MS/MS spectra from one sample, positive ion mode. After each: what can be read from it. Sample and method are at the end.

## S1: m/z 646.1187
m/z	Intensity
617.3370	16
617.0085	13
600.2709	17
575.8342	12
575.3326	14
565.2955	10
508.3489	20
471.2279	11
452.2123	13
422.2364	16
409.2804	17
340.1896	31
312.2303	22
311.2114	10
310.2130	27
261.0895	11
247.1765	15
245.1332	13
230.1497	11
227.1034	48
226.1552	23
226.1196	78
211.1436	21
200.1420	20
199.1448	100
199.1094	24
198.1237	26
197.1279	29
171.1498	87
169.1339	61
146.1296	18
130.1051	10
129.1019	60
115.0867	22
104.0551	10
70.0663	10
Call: Small ions: 171.1498 C9H19N2O+, 169.1339 C9H17N2O+, 146.1296 C6H16N3O+, 115.0867 C5H11N2O+. Eluted at 3.6 min.

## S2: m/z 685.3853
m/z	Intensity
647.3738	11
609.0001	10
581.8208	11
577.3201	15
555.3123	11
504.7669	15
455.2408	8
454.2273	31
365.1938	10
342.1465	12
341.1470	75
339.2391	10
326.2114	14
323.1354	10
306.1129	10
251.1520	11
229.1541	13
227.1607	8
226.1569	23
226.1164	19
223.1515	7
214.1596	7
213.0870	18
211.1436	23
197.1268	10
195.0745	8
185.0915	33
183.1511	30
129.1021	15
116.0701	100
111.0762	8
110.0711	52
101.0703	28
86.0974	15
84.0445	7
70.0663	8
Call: Small ions: 116.0701 C5H10NO2+, 110.0711 C5H8N3+, 84.0445 C4H6NO+. Eluted at 4.3 min.

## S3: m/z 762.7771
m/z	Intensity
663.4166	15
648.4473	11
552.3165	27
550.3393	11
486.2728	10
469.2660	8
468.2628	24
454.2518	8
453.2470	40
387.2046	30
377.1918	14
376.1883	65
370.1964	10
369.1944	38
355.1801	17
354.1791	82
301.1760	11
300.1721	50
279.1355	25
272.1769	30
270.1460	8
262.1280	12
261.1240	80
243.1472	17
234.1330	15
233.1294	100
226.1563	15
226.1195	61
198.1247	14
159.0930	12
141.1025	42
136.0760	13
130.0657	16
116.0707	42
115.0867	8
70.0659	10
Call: Small ions: 141.1025 C7H13N2O+, 136.0760 C8H10NO+, 130.0657 C9H8N+, 116.0707 C5H10NO2+, 115.0867 C5H11N2O+, 70.0659 C4H8N+. Eluted at 4.3 min.

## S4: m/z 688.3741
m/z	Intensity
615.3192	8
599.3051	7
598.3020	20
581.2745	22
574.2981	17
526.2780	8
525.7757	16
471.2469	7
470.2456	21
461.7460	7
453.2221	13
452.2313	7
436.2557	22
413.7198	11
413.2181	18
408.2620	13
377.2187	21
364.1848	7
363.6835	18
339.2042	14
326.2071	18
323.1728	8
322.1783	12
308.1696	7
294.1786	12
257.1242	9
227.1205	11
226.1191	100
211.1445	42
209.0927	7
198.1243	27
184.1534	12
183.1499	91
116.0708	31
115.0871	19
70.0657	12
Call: Small ions: 116.0708 C5H10NO2+, 115.0871 C5H11N2O+, 70.0657 C4H8N+. Eluted at 3.6 min.

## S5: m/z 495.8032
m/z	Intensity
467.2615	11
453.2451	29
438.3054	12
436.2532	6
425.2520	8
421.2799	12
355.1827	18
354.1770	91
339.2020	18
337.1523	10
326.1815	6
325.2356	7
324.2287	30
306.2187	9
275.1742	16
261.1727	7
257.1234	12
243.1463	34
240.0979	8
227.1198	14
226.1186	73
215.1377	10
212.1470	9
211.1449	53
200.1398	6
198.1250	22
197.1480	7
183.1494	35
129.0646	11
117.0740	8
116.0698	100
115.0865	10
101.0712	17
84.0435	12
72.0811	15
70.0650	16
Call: Small ions: 115.0865 C5H11N2O+, 101.0712 C4H9N2O+, 72.0811 C4H10N+, 70.0650 C4H8N+. Eluted at 3.7 min.

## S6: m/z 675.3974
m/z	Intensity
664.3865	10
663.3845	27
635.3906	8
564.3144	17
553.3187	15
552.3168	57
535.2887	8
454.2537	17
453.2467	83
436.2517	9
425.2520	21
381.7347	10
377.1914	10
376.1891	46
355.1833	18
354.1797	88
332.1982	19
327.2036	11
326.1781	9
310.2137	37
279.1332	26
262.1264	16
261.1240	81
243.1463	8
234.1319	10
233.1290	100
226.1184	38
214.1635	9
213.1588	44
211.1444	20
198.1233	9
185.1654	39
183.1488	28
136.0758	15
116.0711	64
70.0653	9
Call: Small ions: 136.0758 C8H10NO+, 116.0711 C5H10NO2+, 70.0653 C4H8N+. Eluted at 4.0 min.

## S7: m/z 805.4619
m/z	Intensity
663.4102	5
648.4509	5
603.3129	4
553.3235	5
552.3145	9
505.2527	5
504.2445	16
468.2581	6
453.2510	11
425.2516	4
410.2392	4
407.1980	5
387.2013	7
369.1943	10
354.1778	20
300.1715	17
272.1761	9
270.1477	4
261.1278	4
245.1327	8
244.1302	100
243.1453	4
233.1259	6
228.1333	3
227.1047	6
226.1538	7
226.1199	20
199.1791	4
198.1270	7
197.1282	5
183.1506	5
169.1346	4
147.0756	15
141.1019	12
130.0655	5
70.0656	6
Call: Small ions: 130.0655 C9H8N+, 70.0656 C4H8N+. Eluted at 4.2 min.

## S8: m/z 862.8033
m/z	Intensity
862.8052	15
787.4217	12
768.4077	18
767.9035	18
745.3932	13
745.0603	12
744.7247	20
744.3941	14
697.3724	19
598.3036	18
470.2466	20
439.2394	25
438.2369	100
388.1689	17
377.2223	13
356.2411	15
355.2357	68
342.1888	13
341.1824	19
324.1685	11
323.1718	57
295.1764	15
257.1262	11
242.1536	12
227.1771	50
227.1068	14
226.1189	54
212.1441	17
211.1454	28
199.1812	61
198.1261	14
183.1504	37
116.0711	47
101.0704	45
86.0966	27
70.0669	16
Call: Small ions: 116.0711 C5H10NO2+, 101.0704 C4H9N2O+, 86.0966 C5H12N+. Eluted at 4.3 min.

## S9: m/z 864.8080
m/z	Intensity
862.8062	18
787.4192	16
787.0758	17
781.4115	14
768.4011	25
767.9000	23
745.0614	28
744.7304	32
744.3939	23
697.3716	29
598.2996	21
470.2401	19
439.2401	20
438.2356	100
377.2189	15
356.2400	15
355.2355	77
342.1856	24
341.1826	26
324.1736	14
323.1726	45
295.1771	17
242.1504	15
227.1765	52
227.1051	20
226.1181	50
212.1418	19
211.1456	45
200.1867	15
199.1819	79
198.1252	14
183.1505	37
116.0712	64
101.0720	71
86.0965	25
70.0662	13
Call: Small ions: 116.0712 C5H10NO2+, 86.0965 C5H12N+. Eluted at 4.3 min.

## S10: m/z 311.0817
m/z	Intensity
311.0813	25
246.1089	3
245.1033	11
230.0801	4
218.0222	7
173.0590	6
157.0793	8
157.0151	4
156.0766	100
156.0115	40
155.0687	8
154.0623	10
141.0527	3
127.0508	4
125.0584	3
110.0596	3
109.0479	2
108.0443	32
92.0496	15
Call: [M+H]+ of C12H14N4O4S, probably Sulfadimethoxine, COc1cc(NS(=O)(=O)c2ccc(N)cc2)nc(OC)n1. Class: Benzene and substituted derivatives. Eluted at 3.9 min.
Ranked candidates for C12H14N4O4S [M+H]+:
  Sulfadimethoxine, COc1cc(NS(=O)(=O)c2ccc(N)cc2)nc(OC)n1, p=0.79
  sulphamoprine, COc1cc(OC)nc(NS(=O)(=O)c2ccc(N)cc2)n1, p=0.09
  Sulfadoxine, COc1ncnc(NS(=O)(=O)c2ccc(N)cc2)c1OC, p=0.05
  something else, p=0.07
Fragment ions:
  m/z 92.0496 C6H6N+ from *c1ccc(N)cc1
  m/z 108.0443 C6H6NO+
  m/z 156.0115 C6H6NO2S+ from *S(=O)(=O)c1ccc(N)cc1
  m/z 156.0766 C6H10N3O2+ from *Nc1cc(OC)nc(OC)n1
  m/z 245.1033 C12H13N4O2+ loss of H2O2S
  m/z 311.0813 C12H15N4O4S+ (precursor)

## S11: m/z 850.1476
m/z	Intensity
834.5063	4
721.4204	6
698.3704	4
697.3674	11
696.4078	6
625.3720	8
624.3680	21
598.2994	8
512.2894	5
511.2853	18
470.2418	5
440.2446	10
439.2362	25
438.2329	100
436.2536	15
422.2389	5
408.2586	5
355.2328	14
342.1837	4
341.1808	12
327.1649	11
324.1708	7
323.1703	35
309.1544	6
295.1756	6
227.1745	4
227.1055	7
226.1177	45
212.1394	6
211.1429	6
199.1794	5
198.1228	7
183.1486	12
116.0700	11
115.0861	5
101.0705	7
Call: Small ions: 116.0700 C5H10NO2+, 101.0705 C4H9N2O+. Eluted at 4.2 min.

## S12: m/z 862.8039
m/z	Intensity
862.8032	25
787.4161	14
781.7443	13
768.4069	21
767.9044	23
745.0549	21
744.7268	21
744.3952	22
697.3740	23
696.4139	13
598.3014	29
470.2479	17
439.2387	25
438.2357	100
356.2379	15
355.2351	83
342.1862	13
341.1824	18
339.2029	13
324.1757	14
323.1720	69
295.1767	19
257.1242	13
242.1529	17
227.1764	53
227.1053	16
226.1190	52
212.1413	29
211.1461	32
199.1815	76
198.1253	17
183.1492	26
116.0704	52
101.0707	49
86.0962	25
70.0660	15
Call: Small ions: 116.0704 C5H10NO2+, 101.0707 C4H9N2O+, 86.0962 C5H12N+. Eluted at 4.3 min.

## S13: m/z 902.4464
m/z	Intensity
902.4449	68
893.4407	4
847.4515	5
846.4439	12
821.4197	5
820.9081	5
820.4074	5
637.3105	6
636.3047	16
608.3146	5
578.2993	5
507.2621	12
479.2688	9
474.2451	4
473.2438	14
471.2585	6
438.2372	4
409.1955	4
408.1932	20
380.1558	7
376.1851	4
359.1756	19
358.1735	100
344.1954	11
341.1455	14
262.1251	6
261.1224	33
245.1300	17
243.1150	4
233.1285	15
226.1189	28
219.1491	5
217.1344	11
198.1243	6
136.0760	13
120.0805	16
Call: Small ions: 136.0760 C8H10NO+, 120.0805 C8H10N+. Eluted at 4.4 min.

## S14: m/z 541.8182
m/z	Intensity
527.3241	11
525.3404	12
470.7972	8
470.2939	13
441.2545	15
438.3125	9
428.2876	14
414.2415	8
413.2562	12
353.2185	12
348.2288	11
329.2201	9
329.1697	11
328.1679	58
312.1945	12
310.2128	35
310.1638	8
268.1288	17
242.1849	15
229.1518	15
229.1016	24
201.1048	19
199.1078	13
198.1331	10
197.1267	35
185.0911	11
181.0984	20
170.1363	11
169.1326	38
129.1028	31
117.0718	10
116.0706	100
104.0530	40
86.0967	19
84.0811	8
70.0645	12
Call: Small ions: 129.1028 C6H13N2O+, 116.0706 C5H10NO2+, 86.0967 C5H12N+, 84.0811 C5H10N+. Eluted at 3.5 min.

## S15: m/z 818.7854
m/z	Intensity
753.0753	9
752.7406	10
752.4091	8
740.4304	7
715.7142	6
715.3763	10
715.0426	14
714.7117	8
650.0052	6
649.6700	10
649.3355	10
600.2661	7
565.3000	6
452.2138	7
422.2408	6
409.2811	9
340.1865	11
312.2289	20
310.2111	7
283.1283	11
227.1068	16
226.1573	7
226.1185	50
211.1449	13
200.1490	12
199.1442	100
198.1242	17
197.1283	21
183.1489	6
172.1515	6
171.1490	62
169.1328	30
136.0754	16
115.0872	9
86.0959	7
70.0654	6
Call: Small ions: 115.0872 C5H11N2O+, 86.0959 C5H12N+, 70.0654 C4H8N+. Eluted at 3.8 min.

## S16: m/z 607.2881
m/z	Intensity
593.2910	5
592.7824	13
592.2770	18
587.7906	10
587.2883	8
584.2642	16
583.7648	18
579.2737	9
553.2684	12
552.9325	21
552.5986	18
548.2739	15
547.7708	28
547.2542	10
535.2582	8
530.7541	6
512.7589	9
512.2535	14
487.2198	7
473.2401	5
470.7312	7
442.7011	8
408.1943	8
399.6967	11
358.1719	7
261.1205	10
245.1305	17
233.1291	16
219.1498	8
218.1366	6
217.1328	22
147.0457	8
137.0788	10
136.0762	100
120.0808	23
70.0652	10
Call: Small ions: 136.0762 C8H10NO+, 120.0808 C8H10N+, 70.0652 C4H8N+. Eluted at 4.4 min.

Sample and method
Sample origin: Homo sapiens
MS platform: maXis
Preparation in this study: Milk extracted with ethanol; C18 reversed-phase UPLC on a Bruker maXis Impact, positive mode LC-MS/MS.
Study design: Human breast milk from mothers of late preterm infants was profiled by untargeted metabolomics.
Run details: clinical group: healthy; material: breast milk; extract: ethanol; method: C18 RP-UPLC, positive mode, Bruker maXis Impact
Tags: SEED, untargeted metabolomics, human breast milk
